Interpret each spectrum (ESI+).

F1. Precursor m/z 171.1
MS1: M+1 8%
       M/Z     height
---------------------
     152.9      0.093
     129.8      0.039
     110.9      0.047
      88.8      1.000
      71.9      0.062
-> Best ion formula, uncertain: C9H19N2O+. The call may need more than this one scan. RT = 2024 s CE 35.

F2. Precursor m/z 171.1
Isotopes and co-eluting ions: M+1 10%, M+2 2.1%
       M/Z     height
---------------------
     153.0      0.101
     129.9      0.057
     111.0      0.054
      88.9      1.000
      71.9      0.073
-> Best ion formula, uncertain: C9H19N2O+. The call may need more than this one scan. RT = 1996 s CE 35.

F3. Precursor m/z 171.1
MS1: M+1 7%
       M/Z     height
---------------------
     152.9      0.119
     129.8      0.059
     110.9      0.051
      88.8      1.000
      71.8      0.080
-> Best ion formula, uncertain: C9H19N2O+. The call may need more than this one scan. RT = 2020 s CE 35.

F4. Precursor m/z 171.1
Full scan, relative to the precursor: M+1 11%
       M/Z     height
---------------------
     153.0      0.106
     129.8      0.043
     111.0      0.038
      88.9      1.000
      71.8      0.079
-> Best ion formula, uncertain: C9H19N2O+. The call may need more than this one scan. RT = 2011 s CE 35.

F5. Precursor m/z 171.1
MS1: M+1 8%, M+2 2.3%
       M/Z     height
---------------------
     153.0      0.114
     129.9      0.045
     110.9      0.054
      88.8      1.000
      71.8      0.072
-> Best ion formula, uncertain: C9H19N2O+. The call may need more than this one scan. RT = 2007 s CE 35.

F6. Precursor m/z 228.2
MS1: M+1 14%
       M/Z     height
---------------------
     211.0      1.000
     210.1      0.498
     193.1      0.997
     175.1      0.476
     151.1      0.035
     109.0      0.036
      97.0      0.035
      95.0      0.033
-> Best ion formula, uncertain: C13H26NO2+. The call may need more than this one scan. RT = 1991 s CE 35.

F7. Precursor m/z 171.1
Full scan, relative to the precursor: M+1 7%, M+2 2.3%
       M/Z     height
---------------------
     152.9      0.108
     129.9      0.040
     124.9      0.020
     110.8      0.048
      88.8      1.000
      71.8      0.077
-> Best ion formula, uncertain: C9H19N2O+. The call may need more than this one scan. RT = 1992 s CE 35.

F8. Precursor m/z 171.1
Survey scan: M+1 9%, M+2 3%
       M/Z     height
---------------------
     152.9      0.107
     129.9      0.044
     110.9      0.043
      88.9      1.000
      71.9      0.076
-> Best ion formula, uncertain: C9H19N2O+. The call may need more than this one scan. RT = 2018 s CE 35.

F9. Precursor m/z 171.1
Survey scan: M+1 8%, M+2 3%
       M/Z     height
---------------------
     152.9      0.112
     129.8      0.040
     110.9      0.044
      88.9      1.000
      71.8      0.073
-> Best ion formula, uncertain: C9H19N2O+. The call may need more than this one scan. RT = 1994 s CE 35.

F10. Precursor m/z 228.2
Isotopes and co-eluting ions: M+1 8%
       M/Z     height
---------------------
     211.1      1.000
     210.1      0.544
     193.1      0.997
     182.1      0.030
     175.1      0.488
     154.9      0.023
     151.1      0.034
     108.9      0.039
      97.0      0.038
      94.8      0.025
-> Best ion formula, uncertain: C13H26NO2+. The call may need more than this one scan. RT = 2002 s CE 35.

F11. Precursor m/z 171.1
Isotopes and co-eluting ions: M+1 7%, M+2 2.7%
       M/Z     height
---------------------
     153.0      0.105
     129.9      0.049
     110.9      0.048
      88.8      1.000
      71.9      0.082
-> Best ion formula, uncertain: C9H19N2O+. The call may need more than this one scan. RT = 2034 s CE 35.

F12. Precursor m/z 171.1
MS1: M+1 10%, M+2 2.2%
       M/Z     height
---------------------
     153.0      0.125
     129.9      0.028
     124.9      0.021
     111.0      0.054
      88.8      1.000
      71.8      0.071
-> Best ion formula, uncertain: C9H19N2O+. The call may need more than this one scan. RT = 2026 s CE 35.

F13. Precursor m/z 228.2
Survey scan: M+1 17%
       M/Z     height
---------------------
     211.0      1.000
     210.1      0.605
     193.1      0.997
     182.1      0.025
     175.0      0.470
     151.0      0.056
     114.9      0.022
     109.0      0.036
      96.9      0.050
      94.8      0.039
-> Best ion formula, uncertain: C13H26NO2+. The call may need more than this one scan. RT = 2000 s CE 35.

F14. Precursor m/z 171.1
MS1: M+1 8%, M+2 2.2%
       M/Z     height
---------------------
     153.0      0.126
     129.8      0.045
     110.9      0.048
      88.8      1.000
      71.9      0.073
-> Best ion formula, uncertain: C9H19N2O+. The call may need more than this one scan. RT = 2017 s CE 35.

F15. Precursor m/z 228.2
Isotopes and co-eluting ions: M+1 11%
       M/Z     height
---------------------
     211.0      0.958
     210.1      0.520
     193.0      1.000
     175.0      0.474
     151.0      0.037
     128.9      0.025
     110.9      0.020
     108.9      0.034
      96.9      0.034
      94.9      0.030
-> Best ion formula, uncertain: C13H26NO2+. The call may need more than this one scan. RT = 1989 s CE 35.

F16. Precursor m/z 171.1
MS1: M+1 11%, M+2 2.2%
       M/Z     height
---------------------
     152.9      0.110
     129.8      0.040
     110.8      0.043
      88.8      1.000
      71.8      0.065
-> Best ion formula, uncertain: C9H19N2O+. The call may need more than this one scan. RT = 2013 s CE 35.

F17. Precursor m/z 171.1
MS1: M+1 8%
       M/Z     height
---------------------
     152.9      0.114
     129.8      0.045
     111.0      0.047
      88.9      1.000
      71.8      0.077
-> Best ion formula, uncertain: C9H19N2O+. The call may need more than this one scan. RT = 1990 s CE 35.

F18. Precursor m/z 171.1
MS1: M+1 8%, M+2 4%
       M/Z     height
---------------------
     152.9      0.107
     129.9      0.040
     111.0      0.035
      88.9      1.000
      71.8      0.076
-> Best ion formula, uncertain: C9H19N2O+. The call may need more than this one scan. RT = 2015 s CE 35.

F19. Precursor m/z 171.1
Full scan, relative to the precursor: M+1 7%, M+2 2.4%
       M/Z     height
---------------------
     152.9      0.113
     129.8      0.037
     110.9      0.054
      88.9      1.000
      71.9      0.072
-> Best ion formula, uncertain: C9H19N2O+. The call may need more than this one scan. RT = 2022 s CE 35.

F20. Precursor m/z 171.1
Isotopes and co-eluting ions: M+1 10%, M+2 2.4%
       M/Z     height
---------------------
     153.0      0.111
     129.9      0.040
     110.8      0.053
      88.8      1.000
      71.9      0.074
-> Best ion formula, uncertain: C9H19N2O+. The call may need more than this one scan. RT = 2009 s CE 35.

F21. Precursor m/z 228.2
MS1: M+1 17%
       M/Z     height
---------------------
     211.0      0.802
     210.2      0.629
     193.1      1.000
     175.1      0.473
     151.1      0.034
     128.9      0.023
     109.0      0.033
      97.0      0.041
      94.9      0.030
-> Best ion formula, uncertain: C13H26NO2+. The call may need more than this one scan. RT = 1987 s CE 35.

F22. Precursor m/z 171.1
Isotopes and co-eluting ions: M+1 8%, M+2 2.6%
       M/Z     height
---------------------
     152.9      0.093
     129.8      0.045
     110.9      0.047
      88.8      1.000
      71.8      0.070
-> Best ion formula, uncertain: C9H19N2O+. The call may need more than this one scan. RT = 2028 s CE 35.

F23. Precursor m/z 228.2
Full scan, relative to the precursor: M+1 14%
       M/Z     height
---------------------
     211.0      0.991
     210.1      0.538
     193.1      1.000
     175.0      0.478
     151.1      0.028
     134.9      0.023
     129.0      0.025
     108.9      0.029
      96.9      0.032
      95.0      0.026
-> Best ion formula, uncertain: C13H26NO2+. The call may need more than this one scan. RT = 1993 s CE 35.

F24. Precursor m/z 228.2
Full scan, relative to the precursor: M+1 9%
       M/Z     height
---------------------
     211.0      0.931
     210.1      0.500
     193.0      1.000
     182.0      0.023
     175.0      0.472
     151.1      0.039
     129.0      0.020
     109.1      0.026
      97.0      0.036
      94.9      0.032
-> Best ion formula, uncertain: C13H26NO2+. The call may need more than this one scan. RT = 1996 s CE 35.

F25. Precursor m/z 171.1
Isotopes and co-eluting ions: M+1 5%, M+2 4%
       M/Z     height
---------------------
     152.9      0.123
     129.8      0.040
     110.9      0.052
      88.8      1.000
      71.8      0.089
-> Best ion formula, uncertain: C9H19N2O+. The call may need more than this one scan. RT = 1988 s CE 35.

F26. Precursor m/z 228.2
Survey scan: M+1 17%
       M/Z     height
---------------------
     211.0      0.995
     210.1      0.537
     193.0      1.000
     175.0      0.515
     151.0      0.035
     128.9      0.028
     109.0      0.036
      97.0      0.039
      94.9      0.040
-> Best ion formula, uncertain: C13H26NO2+. The call may need more than this one scan. RT = 1997 s CE 35.

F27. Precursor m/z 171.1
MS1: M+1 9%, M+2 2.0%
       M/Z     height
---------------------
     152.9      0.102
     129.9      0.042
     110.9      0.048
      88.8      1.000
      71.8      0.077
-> Best ion formula, uncertain: C9H19N2O+. The call may need more than this one scan. RT = 2001 s CE 35.

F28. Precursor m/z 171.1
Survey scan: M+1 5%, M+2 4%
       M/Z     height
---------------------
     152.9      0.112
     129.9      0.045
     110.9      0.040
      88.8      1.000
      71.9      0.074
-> Best ion formula, uncertain: C9H19N2O+. The call may need more than this one scan. RT = 2005 s CE 35.

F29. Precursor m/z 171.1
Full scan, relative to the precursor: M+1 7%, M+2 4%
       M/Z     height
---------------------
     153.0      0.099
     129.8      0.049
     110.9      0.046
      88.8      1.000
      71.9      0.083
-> Best ion formula, uncertain: C9H19N2O+. The call may need more than this one scan. RT = 1986 s CE 35.

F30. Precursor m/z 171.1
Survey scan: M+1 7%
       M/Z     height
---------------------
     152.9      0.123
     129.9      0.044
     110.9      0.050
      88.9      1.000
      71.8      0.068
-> Best ion formula, uncertain: C9H19N2O+. The call may need more than this one scan. RT = 2003 s CE 35.

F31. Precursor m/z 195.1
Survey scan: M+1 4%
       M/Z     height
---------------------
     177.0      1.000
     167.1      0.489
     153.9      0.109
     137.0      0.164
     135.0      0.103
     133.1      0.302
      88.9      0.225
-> Best ion formula, uncertain: C8H11N4O2+. The call may need more than this one scan. RT = 2032 s CE 35.

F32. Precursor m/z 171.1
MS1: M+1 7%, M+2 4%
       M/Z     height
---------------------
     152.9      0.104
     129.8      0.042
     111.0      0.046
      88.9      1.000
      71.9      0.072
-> Best ion formula, uncertain: C9H19N2O+. The call may need more than this one scan. RT = 2032 s CE 35.

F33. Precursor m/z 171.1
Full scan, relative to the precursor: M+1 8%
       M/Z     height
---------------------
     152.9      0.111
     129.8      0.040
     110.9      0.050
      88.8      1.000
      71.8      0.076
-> Best ion formula, uncertain: C9H19N2O+. The call may need more than this one scan. RT = 1999 s CE 35.

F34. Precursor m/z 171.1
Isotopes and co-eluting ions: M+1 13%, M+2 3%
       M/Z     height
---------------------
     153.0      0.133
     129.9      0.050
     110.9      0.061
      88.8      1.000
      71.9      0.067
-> Best ion formula, uncertain: C9H19N2O+. The call may need more than this one scan. RT = 1998 s CE 35.

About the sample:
Species named by the depositors: Solanum lycopersicum
Acquired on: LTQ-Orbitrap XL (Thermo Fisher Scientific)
This injection: organism: Solanum lycopersicum; tissue: fruit; dev stage: stage 1 fruit; isolate: KTP001
Dataset: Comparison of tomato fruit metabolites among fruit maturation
